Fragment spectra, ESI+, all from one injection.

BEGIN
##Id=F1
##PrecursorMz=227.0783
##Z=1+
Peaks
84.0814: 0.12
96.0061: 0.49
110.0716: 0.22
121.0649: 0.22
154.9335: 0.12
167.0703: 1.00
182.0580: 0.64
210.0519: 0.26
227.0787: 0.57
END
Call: Tentatively Tryptophan, NC(Cc1c[nH]c2ccccc12)C(=O)O or a related isomer (C11H12N2O2, [M+Na]+). Likely class: Indoles and derivatives. Estimated probability 0.64. Observed at 5.0 min. Collision energy 35.
Fragment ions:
- 84.0814 C5H10N+ (loss of C6H2NNaO2)
- 96.0061 C2H3NNaO2+ (loss of C9H9N)
- 121.0649 C8H9O+ (loss of C3H3N2NaO)
- 167.0703 C10H10NNa+•
- 182.0580 C10H9NNaO+ (loss of CH3NO)
- 210.0519 C11H9NNaO2+ (loss of NH3)
- 227.0787 C11H12N2NaO2+ precursor
Chance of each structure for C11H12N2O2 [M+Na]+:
- 33% Tryptophan, NC(Cc1c[nH]c2ccccc12)C(=O)O
- 5% Isotryptophan, NC(Cc1cc2ccccc2[nH]1)C(=O)O
- 62% not listed

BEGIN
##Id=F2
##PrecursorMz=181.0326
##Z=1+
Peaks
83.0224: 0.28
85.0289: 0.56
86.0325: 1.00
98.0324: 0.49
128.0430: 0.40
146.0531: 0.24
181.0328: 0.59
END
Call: Ion formula probably C4H6N4NaO3+. Observed at 6.8 min. Collision energy 35.

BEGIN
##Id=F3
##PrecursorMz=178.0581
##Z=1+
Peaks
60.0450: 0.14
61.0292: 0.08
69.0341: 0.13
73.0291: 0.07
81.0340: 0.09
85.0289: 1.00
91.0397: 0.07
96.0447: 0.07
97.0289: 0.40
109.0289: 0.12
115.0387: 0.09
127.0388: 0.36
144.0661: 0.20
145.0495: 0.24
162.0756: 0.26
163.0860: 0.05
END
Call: Fragments with one fitting formula: 115.0387 C5H7O3+, 109.0289 C6H5O2+, 97.0289 C5H5O2+, 96.0447 C5H6NO+, 85.0289 C4H5O2+, 81.0340 C5H5O+, 73.0291 C3H5O2+, 69.0341 C4H5O+, 61.0292 C2H5O2+, 60.0450 C2H6NO+. Observed at 6.9 min. Collision energy 35.

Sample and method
Species: Mus musculus
Mass spectrometer: Thermo Q Exactive Orbitrap
Study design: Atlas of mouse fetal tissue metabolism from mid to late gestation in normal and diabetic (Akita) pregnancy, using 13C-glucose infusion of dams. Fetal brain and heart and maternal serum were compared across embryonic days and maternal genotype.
Treatment: 13C-glucose infusion of dam for 3 hours
Time: embryonic day 15
Material: maternal serum
Genotype: wild type dam
Health: normal pregnancy (euglycemic)
Project: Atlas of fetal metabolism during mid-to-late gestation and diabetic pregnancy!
